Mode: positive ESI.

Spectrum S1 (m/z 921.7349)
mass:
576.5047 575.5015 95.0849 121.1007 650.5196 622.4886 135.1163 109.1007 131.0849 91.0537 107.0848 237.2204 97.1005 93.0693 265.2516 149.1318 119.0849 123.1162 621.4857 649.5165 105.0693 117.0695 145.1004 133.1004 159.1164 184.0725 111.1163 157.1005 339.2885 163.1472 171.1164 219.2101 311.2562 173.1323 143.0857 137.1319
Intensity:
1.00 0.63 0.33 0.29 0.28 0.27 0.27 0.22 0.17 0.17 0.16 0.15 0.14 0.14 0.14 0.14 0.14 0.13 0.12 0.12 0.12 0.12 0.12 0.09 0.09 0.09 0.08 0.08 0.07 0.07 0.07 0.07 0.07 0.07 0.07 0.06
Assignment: Fragments with one fitting formula: 173.1323 C13H17+, 171.1164 C13H15+, 163.1472 C12H19+, 159.1164 C12H15+, 157.1005 C12H13+, 149.1318 C11H17+, 145.1004 C11H13+, 143.0857 C11H11+, 137.1319 C10H17+, 135.1163 C10H15+, 133.1004 C10H13+, 131.0849 C10H11+, 123.1162 C9H15+, 121.1007 C9H13+, 119.0849 C9H11+, 117.0695 C9H9+, 111.1163 C8H15+, 109.1007 C8H13+, 107.0848 C8H11+, 105.0693 C8H9+, 97.1005 C7H13+, 95.0849 C7H11+, 93.0693 C7H9+, 91.0537 C7H7+. Possible markers: 91.0537 (benzyl or tropylium). No confident formula. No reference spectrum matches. tR 4168 s.

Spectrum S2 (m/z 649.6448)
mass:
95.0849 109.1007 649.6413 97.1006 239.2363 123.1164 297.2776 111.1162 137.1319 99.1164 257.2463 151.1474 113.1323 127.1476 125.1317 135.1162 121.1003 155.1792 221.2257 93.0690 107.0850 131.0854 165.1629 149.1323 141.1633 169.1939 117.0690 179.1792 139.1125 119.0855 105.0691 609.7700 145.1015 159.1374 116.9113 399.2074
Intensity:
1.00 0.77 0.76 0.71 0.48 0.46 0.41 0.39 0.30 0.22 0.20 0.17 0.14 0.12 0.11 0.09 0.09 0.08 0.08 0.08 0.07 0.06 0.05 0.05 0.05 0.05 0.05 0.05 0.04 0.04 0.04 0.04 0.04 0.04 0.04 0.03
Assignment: Tentative formulas, best first: C43H85O3+ 0.89. Top candidate: [M+H]+ of C43H84O3. Assuming C43H85O3+: assigned ions: 297.2776 C19H37O2+, 257.2463 C16H33O2+, 239.2363 C16H31O+, 221.2257 C16H29+, 179.1792 C13H23+, 169.1939 C12H25+, 165.1629 C12H21+, 155.1792 C11H23+, 151.1474 C11H19+, 149.1323 C11H17+, 141.1633 C10H21+, 137.1319 C10H17+, 135.1162 C10H15+, 131.0854 C10H11+, 127.1476 C9H19+, 125.1317 C9H17+, 123.1164 C9H15+, 121.1003 C9H13+, 117.0690 C9H9+, 113.1323 C8H17+, 111.1162 C8H15+, 109.1007 C8H13+, 107.0850 C8H11+, 99.1164 C7H15+, 97.1006 C7H13+, 95.0849 C7H11+, 93.0690 C7H9+. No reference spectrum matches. tR 4169 s.

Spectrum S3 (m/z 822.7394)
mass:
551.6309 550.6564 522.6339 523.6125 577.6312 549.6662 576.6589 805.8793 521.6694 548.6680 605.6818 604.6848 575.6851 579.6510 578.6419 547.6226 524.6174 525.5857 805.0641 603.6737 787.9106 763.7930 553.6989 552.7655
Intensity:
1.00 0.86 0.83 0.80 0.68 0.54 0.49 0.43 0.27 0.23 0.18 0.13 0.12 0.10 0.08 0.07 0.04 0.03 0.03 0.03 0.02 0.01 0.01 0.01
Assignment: Ion formula probably C51H98NO6+. What was isolated is the M+2 isotope of that ion. tR 4184 s.

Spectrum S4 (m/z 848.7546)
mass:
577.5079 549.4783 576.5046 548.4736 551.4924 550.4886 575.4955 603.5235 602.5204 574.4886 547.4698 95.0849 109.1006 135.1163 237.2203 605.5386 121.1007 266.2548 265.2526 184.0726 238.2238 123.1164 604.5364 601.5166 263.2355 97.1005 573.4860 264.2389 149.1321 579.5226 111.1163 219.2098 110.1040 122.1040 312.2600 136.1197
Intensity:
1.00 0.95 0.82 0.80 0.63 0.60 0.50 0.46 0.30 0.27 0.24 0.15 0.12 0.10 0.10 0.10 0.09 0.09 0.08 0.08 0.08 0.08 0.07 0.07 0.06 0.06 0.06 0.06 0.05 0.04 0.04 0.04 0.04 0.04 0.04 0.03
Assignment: Ion formula probably C53H100NO6+. What was isolated is the M+2 isotope of that ion. tR 4195 s.

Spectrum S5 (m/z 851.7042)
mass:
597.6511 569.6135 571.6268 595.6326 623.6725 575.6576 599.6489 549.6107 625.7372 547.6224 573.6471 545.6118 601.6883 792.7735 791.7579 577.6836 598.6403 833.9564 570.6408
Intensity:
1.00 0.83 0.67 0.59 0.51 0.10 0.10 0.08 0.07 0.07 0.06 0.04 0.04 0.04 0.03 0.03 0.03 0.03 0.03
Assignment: Ion formula probably C53H96NaO6+. This scan alone may not settle the call. tR 4198 s.

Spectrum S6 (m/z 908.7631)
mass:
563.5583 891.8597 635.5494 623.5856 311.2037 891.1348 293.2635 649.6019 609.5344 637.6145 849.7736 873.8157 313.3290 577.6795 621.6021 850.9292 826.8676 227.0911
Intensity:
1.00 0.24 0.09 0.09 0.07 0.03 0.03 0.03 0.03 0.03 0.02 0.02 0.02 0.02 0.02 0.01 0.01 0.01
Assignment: Ion formula probably C58H102NO6+. tR 4199 s.

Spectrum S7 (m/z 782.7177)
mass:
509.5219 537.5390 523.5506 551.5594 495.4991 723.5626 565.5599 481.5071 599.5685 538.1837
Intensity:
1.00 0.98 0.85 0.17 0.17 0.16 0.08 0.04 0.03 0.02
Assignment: Ion formula probably C48H96NO6+. Much of the strong signal is not assigned to this ion. tR 4203 s.

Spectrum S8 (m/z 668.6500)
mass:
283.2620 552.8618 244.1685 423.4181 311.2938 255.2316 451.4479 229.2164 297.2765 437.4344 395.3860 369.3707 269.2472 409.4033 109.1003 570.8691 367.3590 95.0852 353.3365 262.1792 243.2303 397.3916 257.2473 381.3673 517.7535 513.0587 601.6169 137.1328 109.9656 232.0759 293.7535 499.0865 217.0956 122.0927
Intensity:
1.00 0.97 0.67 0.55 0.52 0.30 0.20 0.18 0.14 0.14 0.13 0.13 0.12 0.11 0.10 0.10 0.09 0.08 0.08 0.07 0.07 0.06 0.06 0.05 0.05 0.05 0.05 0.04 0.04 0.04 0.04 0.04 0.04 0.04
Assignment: Ion C42H86NO4+, likely [M+NH4]+ of C42H82O4; structure open. Estimated probability 0.89. tR 4211 s.
Assigned peaks: 95.0852 = C7H11+; 109.1003 = C8H13+; 137.1328 = C10H17+; 229.2164 = C14H29O2+; 243.2303 = C15H31O2+; 255.2316 = C16H31O2+; 257.2473 = C16H33O2+; 269.2472 = C17H33O2+; 283.2620 = C18H35O2+; 311.2938 = C20H39O2+; 369.3707 = C24H49O2+; 395.3860 = C26H51O2+; 409.4033 = C27H53O2+; 423.4181 = C28H55O2+; 437.4344 = C29H57O2+; 451.4479 = C30H59O2+

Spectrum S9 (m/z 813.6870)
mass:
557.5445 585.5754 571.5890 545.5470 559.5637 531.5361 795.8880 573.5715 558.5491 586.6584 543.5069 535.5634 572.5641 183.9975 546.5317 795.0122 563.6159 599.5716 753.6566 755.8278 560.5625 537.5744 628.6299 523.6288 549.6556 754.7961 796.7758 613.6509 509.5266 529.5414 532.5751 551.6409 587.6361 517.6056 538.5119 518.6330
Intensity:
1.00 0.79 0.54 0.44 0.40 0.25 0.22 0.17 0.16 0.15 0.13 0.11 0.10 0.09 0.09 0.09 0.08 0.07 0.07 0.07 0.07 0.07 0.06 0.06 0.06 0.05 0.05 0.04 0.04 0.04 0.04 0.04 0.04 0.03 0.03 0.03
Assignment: Ion formula probably C50H94NaO6+. This ion alone may not settle the call. tR 4213 s.

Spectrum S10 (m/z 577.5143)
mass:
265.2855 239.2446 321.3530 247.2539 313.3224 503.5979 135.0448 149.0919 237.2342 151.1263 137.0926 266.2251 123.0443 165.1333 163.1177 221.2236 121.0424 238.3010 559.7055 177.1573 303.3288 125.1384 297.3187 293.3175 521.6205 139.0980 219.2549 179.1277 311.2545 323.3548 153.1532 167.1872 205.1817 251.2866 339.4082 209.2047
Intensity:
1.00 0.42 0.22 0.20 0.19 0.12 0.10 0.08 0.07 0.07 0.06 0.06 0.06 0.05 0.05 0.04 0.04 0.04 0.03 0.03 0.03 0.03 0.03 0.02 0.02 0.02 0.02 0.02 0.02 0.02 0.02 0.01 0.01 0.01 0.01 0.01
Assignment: Ion formula C37H69O4+; adduct and structure open. This scan alone may not settle the call. tR 4230 s.

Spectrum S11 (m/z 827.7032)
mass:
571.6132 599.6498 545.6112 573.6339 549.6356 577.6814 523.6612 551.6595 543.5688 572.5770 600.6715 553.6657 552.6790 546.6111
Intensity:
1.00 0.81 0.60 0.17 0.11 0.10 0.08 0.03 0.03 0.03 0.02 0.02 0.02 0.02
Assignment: Ion formula C51H96NaO6+; adduct and structure open. This scan alone may not settle the call. tR 4230 s.

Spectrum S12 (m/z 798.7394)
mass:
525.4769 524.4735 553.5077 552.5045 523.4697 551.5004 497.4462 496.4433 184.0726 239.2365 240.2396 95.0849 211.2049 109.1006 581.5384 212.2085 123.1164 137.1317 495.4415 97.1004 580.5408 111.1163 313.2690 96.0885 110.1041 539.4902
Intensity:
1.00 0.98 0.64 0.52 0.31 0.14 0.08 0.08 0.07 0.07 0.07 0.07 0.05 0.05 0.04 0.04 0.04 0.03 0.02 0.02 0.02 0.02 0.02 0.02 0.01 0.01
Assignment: Ion formula probably C49H98NO6+. What was isolated is the M+2 isotope of that ion. tR 4233 s.

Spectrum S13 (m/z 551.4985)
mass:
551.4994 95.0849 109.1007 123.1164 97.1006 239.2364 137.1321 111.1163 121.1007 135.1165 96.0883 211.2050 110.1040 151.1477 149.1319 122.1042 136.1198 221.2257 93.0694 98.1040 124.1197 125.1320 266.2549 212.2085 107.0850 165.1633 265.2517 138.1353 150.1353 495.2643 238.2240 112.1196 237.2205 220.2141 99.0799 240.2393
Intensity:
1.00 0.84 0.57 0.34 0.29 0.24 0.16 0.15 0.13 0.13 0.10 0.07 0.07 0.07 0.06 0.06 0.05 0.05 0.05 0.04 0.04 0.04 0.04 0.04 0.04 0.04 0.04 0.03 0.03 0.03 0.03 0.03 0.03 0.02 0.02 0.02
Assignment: Tentative formulas, best first: C35H67O4+ 0.79. Assuming C35H67O4+: fragments: 265.2517 C18H33O+, 239.2364 C16H31O+, 221.2257 C16H29+, 211.2050 C14H27O+, 165.1633 C12H21+, 151.1477 C11H19+, 149.1319 C11H17+, 137.1321 C10H17+, 135.1165 C10H15+, 125.1320 C9H17+, 123.1164 C9H15+, 121.1007 C9H13+, 111.1163 C8H15+, 109.1007 C8H13+, 107.0850 C8H11+, 97.1006 C7H13+, 95.0849 C7H11+, 93.0694 C7H9+. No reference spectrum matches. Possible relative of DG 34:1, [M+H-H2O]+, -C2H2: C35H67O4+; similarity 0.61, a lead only. tR 4234 s.

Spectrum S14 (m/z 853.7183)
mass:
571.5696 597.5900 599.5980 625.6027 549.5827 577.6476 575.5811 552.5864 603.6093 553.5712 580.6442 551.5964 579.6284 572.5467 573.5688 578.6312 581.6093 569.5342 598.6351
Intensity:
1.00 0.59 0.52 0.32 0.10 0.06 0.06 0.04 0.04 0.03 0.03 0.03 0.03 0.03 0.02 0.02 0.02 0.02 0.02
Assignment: Ion formula C53H98NaO6+; adduct and structure open. This scan alone may not settle the call. tR 4236 s.

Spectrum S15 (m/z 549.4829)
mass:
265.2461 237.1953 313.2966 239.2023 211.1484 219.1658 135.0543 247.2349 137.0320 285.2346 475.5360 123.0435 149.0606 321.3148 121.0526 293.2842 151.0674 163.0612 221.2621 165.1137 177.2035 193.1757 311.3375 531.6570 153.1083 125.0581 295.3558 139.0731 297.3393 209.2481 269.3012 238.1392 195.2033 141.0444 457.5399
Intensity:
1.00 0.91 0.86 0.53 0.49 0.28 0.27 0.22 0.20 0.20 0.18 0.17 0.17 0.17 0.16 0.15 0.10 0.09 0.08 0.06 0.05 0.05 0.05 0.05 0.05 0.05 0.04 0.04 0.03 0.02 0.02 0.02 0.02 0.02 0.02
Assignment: Ion formula C35H65O4+; adduct and structure open. This scan alone may not settle the call. tR 4239 s.

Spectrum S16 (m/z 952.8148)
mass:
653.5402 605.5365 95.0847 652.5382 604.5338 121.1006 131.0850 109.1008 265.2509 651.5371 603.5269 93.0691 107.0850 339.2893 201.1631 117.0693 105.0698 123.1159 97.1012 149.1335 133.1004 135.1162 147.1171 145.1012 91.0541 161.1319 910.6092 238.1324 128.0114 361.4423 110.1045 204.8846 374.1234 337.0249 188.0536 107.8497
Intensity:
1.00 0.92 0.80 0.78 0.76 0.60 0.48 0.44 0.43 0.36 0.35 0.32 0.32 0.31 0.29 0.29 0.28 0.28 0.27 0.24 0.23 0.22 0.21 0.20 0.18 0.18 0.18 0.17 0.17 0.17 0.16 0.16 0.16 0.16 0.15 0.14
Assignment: Ion formula C61H108NO6+; adduct and structure open. Likely class: Glycerolipids. What was isolated is the M+2 isotope of that ion. Estimated probability 0.94. tR 4240 s.

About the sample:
Organism or sample type: Homo sapiens
MS platform: LTQ Orbitrap Velos
Preparation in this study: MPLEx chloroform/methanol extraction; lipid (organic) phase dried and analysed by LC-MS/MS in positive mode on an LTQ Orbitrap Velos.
Material: Calu-3 2B4 cells
Treatment: MERS-CoV expressing RFP infection
Time: 7 hours
Method: lipidomics, positive mode
Title: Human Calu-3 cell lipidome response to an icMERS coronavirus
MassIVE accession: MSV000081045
